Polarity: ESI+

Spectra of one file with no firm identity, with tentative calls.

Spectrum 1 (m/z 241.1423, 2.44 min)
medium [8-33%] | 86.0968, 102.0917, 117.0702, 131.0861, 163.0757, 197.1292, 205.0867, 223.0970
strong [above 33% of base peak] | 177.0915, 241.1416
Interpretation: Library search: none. No formula scored well. Small ions: 102.0917 C5H12NO+, 86.0968 C5H12N+. Often a marker: 86.0968 (leucine or isoleucine immonium); isomers are possible.

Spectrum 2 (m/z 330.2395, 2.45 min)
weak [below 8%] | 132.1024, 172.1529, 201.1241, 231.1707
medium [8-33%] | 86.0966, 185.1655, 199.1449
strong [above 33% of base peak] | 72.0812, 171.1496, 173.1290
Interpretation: Ion C16H32N3O4+, likely [M+H]+ of C16H31N3O4; structure open.
Annotated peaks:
  m/z 72.0812 C4H10N+
  m/z 86.0966 C5H12N+
  m/z 132.1024 C6H14NO2+
  m/z 171.1496 C9H19N2O+
  m/z 173.1290 C8H17N2O2+
  m/z 185.1655 C10H21N2O+
  m/z 199.1449 C10H19N2O2+
  m/z 201.1241 C9H17N2O3+
  m/z 231.1707 C11H23N2O3+ (C5H9NO lost)
Possible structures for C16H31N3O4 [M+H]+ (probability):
  Val-Val-Leu, CC(C)CC(NC(=O)C(NC(=O)C(N)C(C)C)C(C)C)C(=O)O 29%
  Val-Val-Ile, CCC(C)C(NC(=O)C(NC(=O)C(N)C(C)C)C(C)C)C(=O)O 18%
  other 53%

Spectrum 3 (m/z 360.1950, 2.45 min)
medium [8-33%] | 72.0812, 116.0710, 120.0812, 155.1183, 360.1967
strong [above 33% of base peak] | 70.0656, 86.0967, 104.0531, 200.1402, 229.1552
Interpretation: Tentatively Met-Pro-Ile, CCC(C)C(NC(=O)C1CCCN1C(=O)C(N)CCSC)C(=O)O or a related isomer (C16H29N3O4S, [M+H]+).
Annotated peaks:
  m/z 70.0656 C4H8N+
  m/z 72.0812 C4H10N+
  m/z 86.0967 C5H12N+
  m/z 104.0531 C4H10NS+
  m/z 116.0710 C5H10NO2+
  m/z 120.0812 C8H10N+
  m/z 155.1183 C8H15N2O+
  m/z 200.1402 C9H18N3O2+
  m/z 229.1552 C11H21N2O3+
  m/z 360.1967 precursor
Possible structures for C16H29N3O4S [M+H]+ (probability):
  Met-Pro-Ile, CCC(C)C(NC(=O)C1CCCN1C(=O)C(N)CCSC)C(=O)O 23%
  other 77%

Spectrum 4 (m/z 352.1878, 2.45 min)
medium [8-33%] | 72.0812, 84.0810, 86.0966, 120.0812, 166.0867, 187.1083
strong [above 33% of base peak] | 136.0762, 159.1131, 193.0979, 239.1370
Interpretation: Tentatively Ser-Val-Phe, CC(C)C(NC(=O)C(N)CO)C(=O)NC(Cc1ccccc1)C(=O)O or a related isomer (C17H25N3O5, [M+H]+).
Annotated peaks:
  m/z 72.0812 C4H10N+
  m/z 84.0810 C5H10N+
  m/z 86.0966 C5H12N+
  m/z 120.0812 C8H10N+
  m/z 136.0762 C8H10NO+
  m/z 159.1131 C7H15N2O2+
  m/z 166.0867 C9H12NO2+
  m/z 187.1083 C8H15N2O3+
  m/z 193.0979 C10H13N2O2+

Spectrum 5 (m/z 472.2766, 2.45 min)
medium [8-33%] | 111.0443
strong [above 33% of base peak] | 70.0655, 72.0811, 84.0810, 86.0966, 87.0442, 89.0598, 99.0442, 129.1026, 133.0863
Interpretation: Best ion formula, uncertain: C21H38N5O7+. This spectrum alone may not be enough to confirm it.
Annotated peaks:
  m/z 70.0655 C4H8N+
  m/z 72.0811 C4H10N+
  m/z 84.0810 C5H10N+
  m/z 86.0966 C5H12N+
  m/z 87.0442 C4H7O2+
  m/z 89.0598 C4H9O2+
  m/z 99.0442 C5H7O2+
  m/z 111.0443 C6H7O2+
  m/z 129.1026 C6H13N2O+
  m/z 133.0863 C6H13O3+

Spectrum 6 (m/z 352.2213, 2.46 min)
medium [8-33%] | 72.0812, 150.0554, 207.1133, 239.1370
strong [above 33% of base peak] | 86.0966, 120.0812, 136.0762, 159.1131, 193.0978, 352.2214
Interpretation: Ion C16H31N3NaO4+, likely [M+Na]+ of C16H31N3O4; structure open.
Annotated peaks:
  m/z 72.0812 C4H10N+
  m/z 86.0966 C5H12N+
  m/z 120.0812 C8H10N+
  m/z 136.0762 C8H10NO+
  m/z 150.0554 C8H8NO2+
  m/z 159.1131 C7H15N2O2+
  m/z 193.0978 C10H13N2O2+
  m/z 239.1370 C10H20N2NaO3+
  m/z 352.2214 precursor

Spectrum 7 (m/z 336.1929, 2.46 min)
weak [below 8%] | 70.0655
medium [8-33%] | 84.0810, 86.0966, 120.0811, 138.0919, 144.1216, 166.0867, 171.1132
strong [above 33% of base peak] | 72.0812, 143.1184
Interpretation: Tentatively Ala-Val-Phe, CC(N)C(=O)NC(C(=O)NC(Cc1ccccc1)C(=O)O)C(C)C or a related isomer (C17H25N3O4, [M+H]+). Likely class: Polypeptides.
Annotated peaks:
  m/z 70.0655 C4H8N+
  m/z 72.0812 C4H10N+
  m/z 84.0810 C5H10N+
  m/z 86.0966 C5H12N+
  m/z 120.0811 C8H10N+
  m/z 138.0919 C8H12NO+
  m/z 143.1184 C7H15N2O+
  m/z 166.0867 C9H12NO2+
  m/z 171.1132 C8H15N2O2+
Possible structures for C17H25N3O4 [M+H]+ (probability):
  Ala-Val-Phe, CC(N)C(=O)NC(C(=O)NC(Cc1ccccc1)C(=O)O)C(C)C 25%
  Val-Ala-Phe, CC(NC(=O)C(N)C(C)C)C(=O)NC(Cc1ccccc1)C(=O)O 7%
  other 68%

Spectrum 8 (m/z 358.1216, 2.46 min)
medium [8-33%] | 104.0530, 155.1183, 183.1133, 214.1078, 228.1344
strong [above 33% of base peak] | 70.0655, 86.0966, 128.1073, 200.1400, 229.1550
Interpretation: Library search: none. No formula scored well. Small ions: 155.1183 C8H15N2O+, 128.1073 C7H14NO+, 86.0966 C5H12N+, 70.0655 C4H8N+. Often a marker: 86.0966 (leucine or isoleucine immonium), 70.0655 (proline immonium); isomers are possible.

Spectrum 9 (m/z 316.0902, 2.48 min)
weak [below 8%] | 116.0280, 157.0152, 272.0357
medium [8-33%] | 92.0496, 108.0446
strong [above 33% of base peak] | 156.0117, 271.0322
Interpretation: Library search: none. No formula scored well. Precursor loses C2H7N to 271.0322. Small ions: 108.0446 C6H6NO+, 92.0496 C6H6N+.

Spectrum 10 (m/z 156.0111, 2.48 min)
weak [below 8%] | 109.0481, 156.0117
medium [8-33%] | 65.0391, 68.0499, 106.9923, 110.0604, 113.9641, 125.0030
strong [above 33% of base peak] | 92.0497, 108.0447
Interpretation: Best ion formula, uncertain: C6H6NO2S+.
Annotated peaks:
  m/z 65.0391 C5H5+ (CHNO2S lost)
  m/z 68.0499 C4H6N+ (C2O2S lost)
  m/z 92.0497 C6H6N+ (O2S lost)
  m/z 108.0447 C6H6NO+ (OS lost)
  m/z 113.9641 C3NO2S+ (C3H6 lost)
  m/z 156.0117 precursor

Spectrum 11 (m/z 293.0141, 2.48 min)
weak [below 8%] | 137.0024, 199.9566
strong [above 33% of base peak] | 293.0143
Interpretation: [M+Na]+ of C9H10N4O2S2, probably sulfamethizole, Cc1nnc(NS(=O)(=O)c2ccc(N)cc2)s1. Likely class: Benzene and substituted derivatives. Another ion of the same compound would help confirm this.
Annotated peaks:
  m/z 199.9566 C3H3N3NaO2S2+ (C6H7N lost)
  m/z 293.0143 precursor

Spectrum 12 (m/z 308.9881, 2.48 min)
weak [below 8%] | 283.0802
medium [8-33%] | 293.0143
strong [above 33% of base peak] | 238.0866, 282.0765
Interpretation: Composition C9H10KN4O2S2+; not identified further. Another ion of the same compound would help confirm this. Much of the strong signal is not assigned to this ion.

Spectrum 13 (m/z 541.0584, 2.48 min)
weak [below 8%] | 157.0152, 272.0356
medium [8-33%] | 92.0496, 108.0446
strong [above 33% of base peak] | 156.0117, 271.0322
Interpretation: Possibly a dimer of the ion at 271.0322. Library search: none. No formula scored well. Small ions: 108.0446 C6H6NO+, 92.0496 C6H6N+.

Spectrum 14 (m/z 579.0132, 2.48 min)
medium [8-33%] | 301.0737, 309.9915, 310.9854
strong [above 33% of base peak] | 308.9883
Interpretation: Likely inorganic or metal-containing ion.

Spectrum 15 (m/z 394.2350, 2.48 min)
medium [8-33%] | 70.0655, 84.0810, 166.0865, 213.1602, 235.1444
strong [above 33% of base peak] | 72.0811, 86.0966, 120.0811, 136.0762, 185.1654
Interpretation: Tentatively Val-Leu-Tyr, CC(C)CC(NC(=O)C(N)C(C)C)C(=O)NC(Cc1ccc(O)cc1)C(=O)O or a related isomer (C20H31N3O5, [M+H]+). Likely class: Polypeptides.
Annotated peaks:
  m/z 70.0655 C4H8N+
  m/z 72.0811 C4H10N+
  m/z 84.0810 C5H10N+
  m/z 86.0966 C5H12N+
  m/z 120.0811 C8H10N+
  m/z 136.0762 C8H10NO+
  m/z 166.0865 C9H12NO2+
  m/z 185.1654 C10H21N2O+
  m/z 213.1602 C11H21N2O2+
  m/z 235.1444 C13H19N2O2+

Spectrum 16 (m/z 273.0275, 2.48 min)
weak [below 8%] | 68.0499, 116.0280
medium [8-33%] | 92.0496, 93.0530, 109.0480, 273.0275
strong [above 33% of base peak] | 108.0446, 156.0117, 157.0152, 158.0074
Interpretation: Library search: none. No formula scored well. Small ions: 108.0446 C6H6NO+, 92.0496 C6H6N+, 68.0499 C4H6N+.

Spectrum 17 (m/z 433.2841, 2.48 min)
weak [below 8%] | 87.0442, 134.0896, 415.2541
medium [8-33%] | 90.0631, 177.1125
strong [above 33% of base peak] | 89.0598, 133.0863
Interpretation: [M+NH4]+ of C18H38O10, probably Nonaethylene glycol, OCCOCCOCCOCCOCCOCCOCCOCCOCCO. Likely class: Organooxygen compounds. The selected precursor is its M+1 isotope peak.

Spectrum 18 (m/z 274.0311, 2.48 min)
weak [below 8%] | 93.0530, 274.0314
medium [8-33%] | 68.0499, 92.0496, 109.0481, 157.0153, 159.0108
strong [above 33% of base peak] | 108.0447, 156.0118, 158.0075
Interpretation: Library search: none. No formula scored well. Small ions: 108.0447 C6H6NO+, 92.0496 C6H6N+, 68.0499 C4H6N+.

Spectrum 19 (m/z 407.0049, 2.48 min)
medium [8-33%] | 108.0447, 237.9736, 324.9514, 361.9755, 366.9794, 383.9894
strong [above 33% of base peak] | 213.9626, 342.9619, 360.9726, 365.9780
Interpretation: Likely inorganic or metal-containing ion.

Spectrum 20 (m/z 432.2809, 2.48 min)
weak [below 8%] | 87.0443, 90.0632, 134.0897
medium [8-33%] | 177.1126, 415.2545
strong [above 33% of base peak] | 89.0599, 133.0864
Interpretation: [M+NH4]+ of C18H38O10, probably Nonaethylene glycol, OCCOCCOCCOCCOCCOCCOCCOCCOCCO. Likely class: Organooxygen compounds.
Annotated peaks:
  m/z 87.0443 C4H7O2+
  m/z 89.0599 C4H9O2+
  m/z 133.0864 C6H13O3+
  m/z 177.1126 C8H17O4+
  m/z 415.2545 C18H39O10+ (NH3 lost)
Possible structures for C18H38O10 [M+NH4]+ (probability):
  Nonaethylene glycol, OCCOCCOCCOCCOCCOCCOCCOCCOCCO 88%
  other 12%

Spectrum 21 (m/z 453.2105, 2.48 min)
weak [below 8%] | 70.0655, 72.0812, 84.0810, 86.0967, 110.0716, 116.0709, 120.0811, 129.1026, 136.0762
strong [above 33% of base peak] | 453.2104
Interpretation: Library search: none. Formula candidates: C19H29N6O7+, score 0.22. Small ions: 136.0762 C8H10NO+, 129.1026 C6H13N2O+, 120.0811 C8H10N+, 116.0709 C5H10NO2+, 110.0716 C5H8N3+, 86.0967 C5H12N+, 84.0810 C5H10N+, 72.0812 C4H10N+, 70.0655 C4H8N+. Often a marker: 136.0762 (tyrosine immonium), 120.0811 (phenylalanine immonium), 110.0716 (histidine immonium); isomers are possible.

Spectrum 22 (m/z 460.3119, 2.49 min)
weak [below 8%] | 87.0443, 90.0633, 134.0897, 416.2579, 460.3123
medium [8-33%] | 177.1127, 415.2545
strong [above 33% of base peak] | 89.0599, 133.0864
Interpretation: [M+NH4]+ of C20H42O10; best candidate, uncertain: PEG-10EO, CCOCCOCCOCCOCCOCCOCCOCCOCCOCCO. Likely class: Organooxygen compounds.
Annotated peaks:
  m/z 87.0443 C4H7O2+
  m/z 89.0599 C4H9O2+
  m/z 133.0864 C6H13O3+
  m/z 177.1127 C8H17O4+
  m/z 415.2545 C18H39O10+ (C2H7N lost)
  m/z 460.3123 precursor
Possible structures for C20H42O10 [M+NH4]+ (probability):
  PEG-10EO, CCOCCOCCOCCOCCOCCOCCOCCOCCOCCO 55%
  other 45%

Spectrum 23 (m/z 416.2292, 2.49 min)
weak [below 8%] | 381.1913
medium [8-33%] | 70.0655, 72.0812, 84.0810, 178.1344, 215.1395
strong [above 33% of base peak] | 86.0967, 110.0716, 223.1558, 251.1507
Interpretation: Tentatively CC(C)CC(NC(=O)C(N)Cc1cnc[nH]1)C(=O)NC(Cc1ccccc1)C(=O)O or a related isomer (C21H29N5O4, [M+H]+). Likely class: Polypeptides.
Annotated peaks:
  m/z 70.0655 C4H8N+
  m/z 72.0812 C4H10N+
  m/z 84.0810 C5H10N+
  m/z 86.0967 C5H12N+
  m/z 110.0716 C5H8N3+
  m/z 178.1344 C10H16N3+
  m/z 215.1395 C10H19N2O3+
  m/z 223.1558 C11H19N4O+
  m/z 251.1507 C12H19N4O2+
Possible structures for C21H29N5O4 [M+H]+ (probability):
  CC(C)CC(NC(=O)C(N)Cc1cnc[nH]1)C(=O)NC(Cc1ccccc1)C(=O)O 13%
  CC(C)CC(N)C(=O)NC(Cc1cnc[nH]1)C(=O)NC(Cc1ccccc1)C(=O)O 9%
  CCC(C)C(NC(=O)C(N)Cc1cnc[nH]1)C(=O)NC(Cc1ccccc1)C(=O)O 6%
  other 72%

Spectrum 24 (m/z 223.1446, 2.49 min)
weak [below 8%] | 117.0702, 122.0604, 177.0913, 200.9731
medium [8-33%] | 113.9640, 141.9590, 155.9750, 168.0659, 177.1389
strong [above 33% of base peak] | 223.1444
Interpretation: Best ion formula, uncertain: C12H19N2O2+. This spectrum alone may not be enough to confirm it.
Annotated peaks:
  m/z 117.0702 C9H9+
  m/z 122.0604 C7H8NO+
  m/z 177.0913 C11H13O2+ (CH6N2 lost)
  m/z 177.1389 C11H17N2+ (CH2O2 lost)
  m/z 223.1444 precursor

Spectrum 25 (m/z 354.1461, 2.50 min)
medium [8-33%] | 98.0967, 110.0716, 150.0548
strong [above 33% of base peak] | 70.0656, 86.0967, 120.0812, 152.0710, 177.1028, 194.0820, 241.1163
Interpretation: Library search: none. No formula scored well. Small ions: 152.0710 C8H10NO2+, 120.0812 C8H10N+, 110.0716 C5H8N3+, 98.0967 C6H12N+, 86.0967 C5H12N+, 70.0656 C4H8N+. Often a marker: 120.0812 (phenylalanine immonium), 110.0716 (histidine immonium), 86.0967 (leucine or isoleucine immonium); isomers are possible.

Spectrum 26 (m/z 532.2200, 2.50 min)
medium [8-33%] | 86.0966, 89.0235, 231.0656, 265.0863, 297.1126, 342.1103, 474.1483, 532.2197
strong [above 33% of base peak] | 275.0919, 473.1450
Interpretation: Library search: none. Formula candidates: C27H34NO10+, score 0.22. Small ions: 89.0235 C3H5O3+, 86.0966 C5H12N+. Often a marker: 86.0966 (leucine or isoleucine immonium); isomers are possible.

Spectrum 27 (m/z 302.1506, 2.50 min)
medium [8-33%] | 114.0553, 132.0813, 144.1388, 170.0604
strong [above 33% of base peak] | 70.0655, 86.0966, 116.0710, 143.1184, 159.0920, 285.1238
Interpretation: [M+H]+ of C16H19N3O3; probably trp-pro, NC(Cc1c[nH]c2ccccc12)C(=O)N1CCCC1C(=O)O or a near isomer. Likely class: Carboxylic acids and derivatives.
Annotated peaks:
  m/z 70.0655 C4H8N+
  m/z 86.0966 C5H12N+
  m/z 114.0553 C5H8NO2+
  m/z 116.0710 C5H10NO2+
  m/z 132.0813 C9H10N+
  m/z 143.1184 C7H15N2O+
  m/z 159.0920 C10H11N2+
  m/z 170.0604 C11H8NO+
  m/z 285.1238 C16H17N2O3+ (NH3 lost)
Possible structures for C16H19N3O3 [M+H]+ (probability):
  trp-pro, NC(Cc1c[nH]c2ccccc12)C(=O)N1CCCC1C(=O)O 79%
  other 21%

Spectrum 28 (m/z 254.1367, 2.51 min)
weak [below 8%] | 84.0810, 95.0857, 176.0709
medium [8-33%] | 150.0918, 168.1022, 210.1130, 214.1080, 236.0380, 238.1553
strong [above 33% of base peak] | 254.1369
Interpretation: Composition C11H21NNaO4+; not identified further. Another ion of the same compound would help confirm this.

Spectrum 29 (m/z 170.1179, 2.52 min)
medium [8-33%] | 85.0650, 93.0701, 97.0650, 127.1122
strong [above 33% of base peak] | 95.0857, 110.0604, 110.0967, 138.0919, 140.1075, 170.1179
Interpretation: Ion C9H16NO2+, likely [M+H]+ of C9H15NO2; structure open.
Annotated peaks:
  m/z 85.0650 C5H9O+ (C4H7NO lost)
  m/z 93.0701 C7H9+ (C2H7NO2 lost)
  m/z 95.0857 C7H11+ (C2H5NO2 lost)
  m/z 97.0650 C6H9O+ (C3H7NO lost)
  m/z 110.0604 C6H8NO+ (C3H8O lost)
  m/z 110.0967 C7H12N+ (C2H4O2 lost)
  m/z 127.1122 C8H15O+ (HNCO lost)
  m/z 138.0919 C8H12NO+ (CH4O lost)
  m/z 140.1075 C8H14NO+ (CH2O lost)
  m/z 170.1179 precursor

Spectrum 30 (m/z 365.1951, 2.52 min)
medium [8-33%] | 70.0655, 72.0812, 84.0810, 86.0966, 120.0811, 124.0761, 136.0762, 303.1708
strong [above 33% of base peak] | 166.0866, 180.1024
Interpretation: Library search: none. No formula scored well. Small ions: 136.0762 C8H10NO+, 124.0761 C7H10NO+, 120.0811 C8H10N+, 86.0966 C5H12N+, 84.0810 C5H10N+, 72.0812 C4H10N+, 70.0655 C4H8N+. Often a marker: 120.0811 (phenylalanine immonium), 86.0966 (leucine or isoleucine immonium), 70.0655 (proline immonium); isomers are possible.

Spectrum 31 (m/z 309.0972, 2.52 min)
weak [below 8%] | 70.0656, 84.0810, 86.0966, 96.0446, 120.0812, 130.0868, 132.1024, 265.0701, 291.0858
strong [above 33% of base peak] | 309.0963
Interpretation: Best ion formula, uncertain: C14H14N4NaO3+. Another ion of the same compound would help confirm this.
Annotated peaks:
  m/z 70.0656 C4H8N+
  m/z 84.0810 C5H10N+
  m/z 96.0446 C5H6NO+
  m/z 120.0812 C8H10N+
  m/z 265.0701 C12H10N4NaO2+ (C2H4O lost)
  m/z 291.0858 C14H12N4NaO2+ (H2O lost)
  m/z 309.0963 precursor

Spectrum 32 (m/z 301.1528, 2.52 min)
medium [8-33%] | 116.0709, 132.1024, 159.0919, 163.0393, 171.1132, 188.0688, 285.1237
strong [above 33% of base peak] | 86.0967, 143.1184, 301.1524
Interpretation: Ion C15H22N2NaO3+, likely [M+Na]+ of C15H22N2O3; structure open. Likely class: Carboxylic acids and derivatives. Another ion of the same compound would help confirm this.
Annotated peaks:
  m/z 86.0967 C5H12N+
  m/z 116.0709 C5H10NO2+
  m/z 132.1024 C6H14NO2+
  m/z 143.1184 C7H15N2O+
  m/z 159.0919 C10H11N2+
  m/z 163.0393 C9H7O3+
  m/z 171.1132 C8H15N2O2+
  m/z 188.0688 C9H11NNaO2+
  m/z 301.1524 precursor

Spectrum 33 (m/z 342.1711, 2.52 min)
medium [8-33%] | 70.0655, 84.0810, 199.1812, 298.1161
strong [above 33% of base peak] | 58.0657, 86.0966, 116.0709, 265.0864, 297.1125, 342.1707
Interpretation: Composition C20H24NO4+; not identified further. Likely class: Aporphines.
Annotated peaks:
  m/z 58.0657 C3H8N+
  m/z 70.0655 C4H8N+
  m/z 84.0810 C5H10N+
  m/z 86.0966 C5H12N+
  m/z 116.0709 C5H10NO2+
  m/z 265.0864 C17H13O3+ (C3H11NO lost)
  m/z 297.1125 C18H17O4+ (C2H7N lost)
  m/z 342.1707 precursor
Possible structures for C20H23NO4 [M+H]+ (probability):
  Magnoflorine, COc1cc2c3c(c1[O-])-c1c(ccc(OC)c1O)CC3[N+](C)(C)CC2 30%
  other 70%

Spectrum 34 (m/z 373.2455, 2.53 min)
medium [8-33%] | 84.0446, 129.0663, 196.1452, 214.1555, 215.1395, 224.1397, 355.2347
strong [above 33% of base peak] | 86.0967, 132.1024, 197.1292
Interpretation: Tentatively Gln-Leu-Ile, CCC(C)C(NC(=O)C(CC(C)C)NC(=O)C(N)CCC(N)=O)C(=O)O or a related isomer (C17H32N4O5, [M+H]+). Likely class: Carboxylic acids and derivatives.
Annotated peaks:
  m/z 84.0446 C4H6NO+
  m/z 86.0967 C5H12N+
  m/z 129.0663 C5H9N2O2+
  m/z 132.1024 C6H14NO2+
  m/z 196.1452 C10H18N3O+
  m/z 197.1292 C10H17N2O2+
  m/z 214.1555 C10H20N3O2+
  m/z 215.1395 C10H19N2O3+
  m/z 224.1397 C11H18N3O2+
  m/z 355.2347 C17H31N4O4+ (H2O lost)
